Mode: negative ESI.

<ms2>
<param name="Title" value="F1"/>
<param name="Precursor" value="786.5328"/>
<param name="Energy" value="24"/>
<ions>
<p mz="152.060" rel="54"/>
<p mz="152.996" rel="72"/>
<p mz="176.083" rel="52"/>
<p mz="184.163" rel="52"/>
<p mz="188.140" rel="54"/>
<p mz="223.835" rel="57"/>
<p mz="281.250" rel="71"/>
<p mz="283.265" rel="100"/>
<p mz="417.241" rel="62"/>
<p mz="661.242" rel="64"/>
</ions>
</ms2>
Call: Ion formula probably C42H77NO10P-. Likely class: Glycerophospholipids. (p = 0.69). Observed at 537 s.
Peaks: 152.996 C3H6O5P-; 281.250 C18H33O2-; 283.265 C18H35O2-

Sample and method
Source: Homo sapiens
Acquired on: Thermo Q Exactive Orbitrap
Genotype: IFITM3 overexpression
Strain: K562
Material: cultured cells
Sample metadata: group: K562 Oe-IFITM3; chromatography: Reversed phase; ACQUITY UPLC HSS T3 (150 x 2.1mm,1.8um)
Dataset: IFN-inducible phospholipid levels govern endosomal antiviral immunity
